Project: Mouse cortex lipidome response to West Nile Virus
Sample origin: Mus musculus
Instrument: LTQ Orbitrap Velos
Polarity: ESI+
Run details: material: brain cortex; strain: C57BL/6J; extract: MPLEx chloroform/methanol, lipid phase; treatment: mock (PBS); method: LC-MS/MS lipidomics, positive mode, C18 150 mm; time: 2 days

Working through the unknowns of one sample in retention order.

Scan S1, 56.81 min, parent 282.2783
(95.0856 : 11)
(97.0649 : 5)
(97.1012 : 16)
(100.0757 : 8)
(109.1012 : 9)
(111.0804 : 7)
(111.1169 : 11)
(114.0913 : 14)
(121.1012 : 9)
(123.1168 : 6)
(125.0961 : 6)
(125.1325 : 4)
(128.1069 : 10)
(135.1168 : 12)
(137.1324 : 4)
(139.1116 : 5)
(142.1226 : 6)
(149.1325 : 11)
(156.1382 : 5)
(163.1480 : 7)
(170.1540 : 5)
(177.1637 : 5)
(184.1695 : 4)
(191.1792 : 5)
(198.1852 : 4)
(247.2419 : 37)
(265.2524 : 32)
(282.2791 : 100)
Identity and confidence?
Tentatively the lipid FA 18:1 amide (C18H35NO, [M+H]+). (p = 0.53).
Assigned peaks: 282.2791 C18H36NO+ precursor; 265.2524 C18H33O+; 247.2419 C18H31+; 198.1852 C12H24NO+; 184.1695 C11H22NO+; 170.1540 C10H20NO+; 156.1382 C9H18NO+; 149.1325 C11H17+; 142.1226 C8H16NO+; 139.1116 C9H15O+; 137.1324 C10H17+; 135.1168 C10H15+; 128.1069 C7H14NO+; 125.1325 C9H17+; 125.0961 C8H13O+; 123.1168 C9H15+; 121.1012 C9H13+; 114.0913 C6H12NO+; 111.1169 C8H15+; 111.0804 C7H11O+; 109.1012 C8H13+; 100.0757 C5H10NO+; 97.1012 C7H13+; 97.0649 C6H9O+; 95.0856 C7H11+

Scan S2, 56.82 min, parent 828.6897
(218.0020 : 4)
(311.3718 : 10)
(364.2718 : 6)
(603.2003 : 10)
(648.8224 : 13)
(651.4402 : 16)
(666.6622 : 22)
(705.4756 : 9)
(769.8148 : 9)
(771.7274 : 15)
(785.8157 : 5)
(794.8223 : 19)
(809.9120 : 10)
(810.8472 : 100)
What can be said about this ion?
Tentative composition C48H94NO9+. A better scan would help confirm this. Much of the strong signal is not assigned to this ion.

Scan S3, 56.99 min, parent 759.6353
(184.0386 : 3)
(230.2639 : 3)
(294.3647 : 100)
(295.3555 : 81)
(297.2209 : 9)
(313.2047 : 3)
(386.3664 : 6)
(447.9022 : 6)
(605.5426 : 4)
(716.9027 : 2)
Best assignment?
Tentative composition C43H88N2O6P+.

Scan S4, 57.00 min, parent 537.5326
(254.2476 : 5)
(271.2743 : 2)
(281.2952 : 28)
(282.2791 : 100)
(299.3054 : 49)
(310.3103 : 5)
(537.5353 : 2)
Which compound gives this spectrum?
[M+H]+ of C34H68N2O2; a weak lead is N-[2-(hexadecanoylamino)ethyl]hexadecanamide, CCCCCCCCCCCCCCCC(=O)NCCNC(=O)CCCCCCCCCCCCCCC or something close to it. Likely class: Fatty Acyls. (p = 0.57).
Assigned peaks: 537.5353 C34H69N2O2+ precursor; 310.3103 C20H40NO+; 299.3054 C18H39N2O+; 282.2791 C18H36NO+; 281.2952 C18H37N2+; 254.2476 C16H32NO+
Candidates for C34H68N2O2 [M+H]+, with the chance of each: N-[2-(hexadecanoylamino)ethyl]hexadecanamide, CCCCCCCCCCCCCCCC(=O)NCCNC(=O)CCCCCCCCCCCCCCC: 57%; CCCCCCCCCCCCCCCCCC(=O)NCCNC(=O)CCCCCCCCCCCCC (in silico): 4%; other: 39%

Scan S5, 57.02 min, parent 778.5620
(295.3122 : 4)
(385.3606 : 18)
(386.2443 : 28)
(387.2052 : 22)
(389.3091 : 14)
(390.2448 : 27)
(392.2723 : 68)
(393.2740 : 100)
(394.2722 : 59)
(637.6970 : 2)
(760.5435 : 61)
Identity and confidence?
Tentative composition C45H79NO7P+. What was isolated is the M+2 isotope of that ion.

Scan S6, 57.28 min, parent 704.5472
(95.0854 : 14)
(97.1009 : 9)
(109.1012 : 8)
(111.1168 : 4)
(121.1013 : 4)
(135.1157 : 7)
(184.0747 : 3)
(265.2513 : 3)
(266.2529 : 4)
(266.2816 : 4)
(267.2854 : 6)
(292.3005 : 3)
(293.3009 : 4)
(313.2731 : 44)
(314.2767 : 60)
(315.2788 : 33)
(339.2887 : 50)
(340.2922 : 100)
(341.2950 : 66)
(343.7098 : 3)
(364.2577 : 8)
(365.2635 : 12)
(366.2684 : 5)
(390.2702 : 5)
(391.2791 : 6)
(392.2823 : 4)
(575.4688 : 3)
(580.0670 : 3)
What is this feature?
Tentative composition C39H77NO7P+. What was isolated is the M+2 isotope of that ion.

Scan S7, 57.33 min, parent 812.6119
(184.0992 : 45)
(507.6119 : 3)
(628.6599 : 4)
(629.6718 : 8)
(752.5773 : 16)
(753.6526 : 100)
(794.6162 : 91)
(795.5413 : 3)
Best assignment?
Tentative composition C46H87NO8P+. A better scan would help confirm this. Much of the strong signal is not assigned to this ion.

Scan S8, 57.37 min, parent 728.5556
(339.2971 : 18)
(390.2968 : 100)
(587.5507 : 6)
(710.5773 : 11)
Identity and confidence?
Tentative composition C41H79NO7P+. A better scan would help confirm this.

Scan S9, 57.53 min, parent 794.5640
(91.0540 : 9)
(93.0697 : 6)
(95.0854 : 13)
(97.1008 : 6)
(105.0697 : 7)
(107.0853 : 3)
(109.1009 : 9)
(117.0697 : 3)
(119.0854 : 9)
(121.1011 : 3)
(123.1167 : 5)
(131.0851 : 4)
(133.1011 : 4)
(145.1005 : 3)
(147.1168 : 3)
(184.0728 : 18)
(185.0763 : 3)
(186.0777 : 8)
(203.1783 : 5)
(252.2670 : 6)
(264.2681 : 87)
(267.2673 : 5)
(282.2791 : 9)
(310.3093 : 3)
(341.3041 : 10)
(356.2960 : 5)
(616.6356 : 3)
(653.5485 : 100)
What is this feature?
Tentative composition C45H81NO8P+. (p = 0.74).
Assigned peaks: 653.5485 C43H73O4+; 356.2960 C24H38NO+; 341.3041 C21H41O3+; 282.2791 C18H36NO+; 267.2673 C18H35O+; 264.2681 C18H34N+; 203.1783 C15H23+; 184.0728 C5H15NO4P+; 133.1011 C10H13+; 131.0851 C10H11+; 123.1167 C9H15+; 119.0854 C9H11+; 109.1009 C8H13+; 105.0697 C8H9+; 97.1008 C7H13+; 95.0854 C7H11+; 93.0697 C7H9+; 91.0540 C7H7+

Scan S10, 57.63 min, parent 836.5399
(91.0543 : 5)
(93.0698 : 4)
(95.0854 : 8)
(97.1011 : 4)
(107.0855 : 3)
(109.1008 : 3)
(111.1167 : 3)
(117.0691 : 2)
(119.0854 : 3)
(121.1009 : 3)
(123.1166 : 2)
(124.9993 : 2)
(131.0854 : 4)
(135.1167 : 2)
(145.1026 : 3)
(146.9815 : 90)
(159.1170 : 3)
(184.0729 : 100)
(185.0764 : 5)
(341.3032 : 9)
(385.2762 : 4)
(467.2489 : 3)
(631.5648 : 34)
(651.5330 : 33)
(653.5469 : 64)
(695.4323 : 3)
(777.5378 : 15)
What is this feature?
Tentatively the lipid PS 40:6 (C46H78NO10P, [M+H]+). (p = 0.56).
Assigned peaks: 653.5469 C43H73O4+; 631.5648 C41H75O4+; 341.3032 C21H41O3+; 184.0729 C5H15NO4P+; 97.1011 C7H13+; 95.0854 C7H11+; 91.0543 C7H7+

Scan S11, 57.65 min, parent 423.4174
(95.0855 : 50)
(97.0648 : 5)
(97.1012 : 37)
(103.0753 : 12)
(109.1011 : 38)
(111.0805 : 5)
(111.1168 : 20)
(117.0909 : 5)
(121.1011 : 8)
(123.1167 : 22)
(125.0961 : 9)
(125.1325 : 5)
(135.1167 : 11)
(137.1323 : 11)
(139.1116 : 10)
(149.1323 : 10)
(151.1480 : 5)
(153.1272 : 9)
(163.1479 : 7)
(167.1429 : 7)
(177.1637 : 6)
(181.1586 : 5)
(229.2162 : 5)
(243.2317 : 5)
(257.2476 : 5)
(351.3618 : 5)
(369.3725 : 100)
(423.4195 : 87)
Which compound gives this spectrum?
Tentative formulas, best first: C28H55O2+, score 0.87. If C28H55O2+: assigned ions: 369.3725 C24H49O2+, 351.3618 C24H47O+, 257.2476 C16H33O2+, 243.2317 C15H31O2+, 229.2162 C14H29O2+, 181.1586 C12H21O+, 177.1637 C13H21+, 167.1429 C11H19O+, 163.1479 C12H19+, 153.1272 C10H17O+, 151.1480 C11H19+, 149.1323 C11H17+, 139.1116 C9H15O+, 137.1323 C10H17+, 135.1167 C10H15+, 125.1325 C9H17+, 125.0961 C8H13O+, 123.1167 C9H15+, 121.1011 C9H13+, 117.0909 C6H13O2+, 111.1168 C8H15+, 111.0805 C7H11O+, 109.1011 C8H13+, 103.0753 C5H11O2+, 97.1012 C7H13+, 97.0648 C6H9O+, 95.0855 C7H11+. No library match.

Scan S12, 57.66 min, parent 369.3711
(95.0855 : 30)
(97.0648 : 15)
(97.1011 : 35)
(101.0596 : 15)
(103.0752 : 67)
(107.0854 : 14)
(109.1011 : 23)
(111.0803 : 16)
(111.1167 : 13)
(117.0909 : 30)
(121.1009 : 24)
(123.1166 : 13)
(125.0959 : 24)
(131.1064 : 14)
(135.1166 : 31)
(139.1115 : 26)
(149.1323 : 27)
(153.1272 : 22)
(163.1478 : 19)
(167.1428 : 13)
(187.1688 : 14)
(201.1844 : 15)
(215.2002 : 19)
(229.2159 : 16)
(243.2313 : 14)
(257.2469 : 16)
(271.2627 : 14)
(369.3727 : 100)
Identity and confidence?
Tentative composition C24H49O2+. Likely class: Fatty Acyls. (p = 0.89).
Assigned peaks: 369.3727 C24H49O2+ precursor; 271.2627 C17H35O2+; 257.2469 C16H33O2+; 243.2313 C15H31O2+; 229.2159 C14H29O2+; 215.2002 C13H27O2+; 201.1844 C12H25O2+; 187.1688 C11H23O2+; 167.1428 C11H19O+; 163.1478 C12H19+; 153.1272 C10H17O+; 149.1323 C11H17+; 139.1115 C9H15O+; 135.1166 C10H15+; 131.1064 C7H15O2+; 125.0959 C8H13O+; 123.1166 C9H15+; 121.1009 C9H13+; 117.0909 C6H13O2+; 111.1167 C8H15+; 111.0803 C7H11O+; 109.1011 C8H13+; 107.0854 C8H11+; 103.0752 C5H11O2+; 101.0596 C5H9O2+; 97.1011 C7H13+; 97.0648 C6H9O+; 95.0855 C7H11+

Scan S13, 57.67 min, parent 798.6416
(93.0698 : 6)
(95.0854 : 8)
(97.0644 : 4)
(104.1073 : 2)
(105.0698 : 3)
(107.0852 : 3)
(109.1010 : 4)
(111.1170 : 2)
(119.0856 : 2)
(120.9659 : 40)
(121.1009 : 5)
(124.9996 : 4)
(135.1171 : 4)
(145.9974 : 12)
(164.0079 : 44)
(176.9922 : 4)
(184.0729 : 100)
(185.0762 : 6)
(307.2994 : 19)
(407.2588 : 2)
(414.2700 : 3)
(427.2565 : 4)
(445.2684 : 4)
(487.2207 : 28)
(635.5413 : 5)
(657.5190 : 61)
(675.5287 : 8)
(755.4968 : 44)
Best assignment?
Fragments with one fitting formula: 121.1009 C9H13+, 95.0854 C7H11+, 93.0698 C7H9+. Formula: undetermined. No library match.

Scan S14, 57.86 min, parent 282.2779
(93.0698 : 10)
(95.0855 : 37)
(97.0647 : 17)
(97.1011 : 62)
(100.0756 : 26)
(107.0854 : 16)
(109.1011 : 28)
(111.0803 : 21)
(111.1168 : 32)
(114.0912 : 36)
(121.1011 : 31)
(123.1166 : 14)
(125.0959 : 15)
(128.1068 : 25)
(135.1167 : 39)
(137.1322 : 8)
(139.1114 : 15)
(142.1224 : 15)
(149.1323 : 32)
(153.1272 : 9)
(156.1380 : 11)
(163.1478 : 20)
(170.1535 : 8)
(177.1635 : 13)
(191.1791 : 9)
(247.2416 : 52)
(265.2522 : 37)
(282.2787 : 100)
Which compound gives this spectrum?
Tentatively the lipid FA 18:1 amide (C18H35NO, [M+H]+). (p = 0.51).
Assigned peaks: 282.2787 C18H36NO+ precursor; 265.2522 C18H33O+; 247.2416 C18H31+; 170.1535 C10H20NO+; 156.1380 C9H18NO+; 153.1272 C10H17O+; 149.1323 C11H17+; 142.1224 C8H16NO+; 139.1114 C9H15O+; 137.1322 C10H17+; 135.1167 C10H15+; 128.1068 C7H14NO+; 125.0959 C8H13O+; 123.1166 C9H15+; 121.1011 C9H13+; 114.0912 C6H12NO+; 111.1168 C8H15+; 111.0803 C7H11O+; 109.1011 C8H13+; 107.0854 C8H11+; 100.0756 C5H10NO+; 97.1011 C7H13+; 97.0647 C6H9O+; 95.0855 C7H11+; 93.0698 C7H9+

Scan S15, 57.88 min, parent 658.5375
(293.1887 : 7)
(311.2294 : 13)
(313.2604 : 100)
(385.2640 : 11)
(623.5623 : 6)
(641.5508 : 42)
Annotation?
The ion is C41H72NO5+. A better scan would help confirm this. (p = 0.96).
Assigned peaks: 293.1887 C21H25O+

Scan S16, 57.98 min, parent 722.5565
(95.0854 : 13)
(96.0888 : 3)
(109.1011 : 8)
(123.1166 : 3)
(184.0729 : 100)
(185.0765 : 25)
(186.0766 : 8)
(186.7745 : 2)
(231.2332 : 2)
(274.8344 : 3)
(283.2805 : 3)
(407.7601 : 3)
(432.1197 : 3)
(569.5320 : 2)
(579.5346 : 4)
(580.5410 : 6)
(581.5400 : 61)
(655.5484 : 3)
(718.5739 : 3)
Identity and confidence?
Tentative composition C39H79NO8P+. What was isolated is the M+2 isotope of that ion. (p = 0.77)

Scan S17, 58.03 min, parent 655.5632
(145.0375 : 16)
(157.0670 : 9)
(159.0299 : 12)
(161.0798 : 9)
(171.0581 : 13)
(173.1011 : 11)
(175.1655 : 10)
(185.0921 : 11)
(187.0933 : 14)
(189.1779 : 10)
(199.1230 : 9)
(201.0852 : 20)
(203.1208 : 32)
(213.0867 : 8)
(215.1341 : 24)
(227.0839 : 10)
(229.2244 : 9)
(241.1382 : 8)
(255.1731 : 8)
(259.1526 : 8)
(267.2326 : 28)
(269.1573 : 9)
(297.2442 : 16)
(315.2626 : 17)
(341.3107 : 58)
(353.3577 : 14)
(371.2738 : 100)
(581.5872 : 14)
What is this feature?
The ion is C43H75O4+. A better scan would help confirm this.

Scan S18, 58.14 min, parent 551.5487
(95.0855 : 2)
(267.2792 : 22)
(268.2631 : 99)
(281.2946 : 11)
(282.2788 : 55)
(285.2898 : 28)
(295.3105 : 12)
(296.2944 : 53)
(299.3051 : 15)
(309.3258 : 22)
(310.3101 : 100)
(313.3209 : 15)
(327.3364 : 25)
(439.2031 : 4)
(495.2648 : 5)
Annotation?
[M+H]+ of C35H70N2O2; a weak lead is N-[2-(hexadecanoylamino)ethyl]heptadecanamide, CCCCCCCCCCCCCCCCC(=O)NCCNC(=O)CCCCCCCCCCCCCCC or something close to it. (p = 0.55).
Assigned peaks: 327.3364 C20H43N2O+; 313.3209 C19H41N2O+; 310.3101 C20H40NO+; 309.3258 C20H41N2+; 299.3051 C18H39N2O+; 296.2944 C19H38NO+; 295.3105 C19H39N2+; 285.2898 C17H37N2O+; 282.2788 C18H36NO+; 281.2946 C18H37N2+; 268.2631 C17H34NO+; 267.2792 C17H35N2+
Candidates for C35H70N2O2 [M+H]+, with the chance of each: N-[2-(hexadecanoylamino)ethyl]heptadecanamide, CCCCCCCCCCCCCCCCC(=O)NCCNC(=O)CCCCCCCCCCCCCCC: 55%; N-[3-(hexadecanoylamino)propyl]hexadecanamide, CCCCCCCCCCCCCCCC(=O)NCCCNC(=O)CCCCCCCCCCCCCCC: 8%; other: 37%

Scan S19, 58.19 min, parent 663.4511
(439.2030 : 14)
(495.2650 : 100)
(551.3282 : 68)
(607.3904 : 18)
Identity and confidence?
[M+H]+ of C42H63O4P, probably Tris(2,4-di-tert-butylphenyl)phosphate, CC(C)(C)c1ccc(OP(=O)(Oc2ccc(C(C)(C)C)cc2C(C)(C)C)Oc2ccc(C(C)(C)C)cc2C(C)(C)C)c(C(C)(C)C)c1. Likely class: Organic phosphoric acids and derivatives. (p = 0.80).
Assigned peaks: 607.3904 C38H56O4P+; 551.3282 C34H48O4P+; 495.2650 C30H40O4P+; 439.2030 C26H32O4P+
Candidates for C42H63O4P [M+H]+, with the chance of each: Tris(2,4-di-tert-butylphenyl)phosphate, CC(C)(C)c1ccc(OP(=O)(Oc2ccc(C(C)(C)C)cc2C(C)(C)C)Oc2ccc(C(C)(C)C)cc2C(C)(C)C)c(C(C)(C)C)c1: 80%; tris(3,5-ditert-butylphenyl) phosphate, CC(C)(C)c1cc(OP(=O)(Oc2cc(C(C)(C)C)cc(C(C)(C)C)c2)Oc2cc(C(C)(C)C)cc(C(C)(C)C)c2)cc(C(C)(C)C)c1: 4%; other: 16%
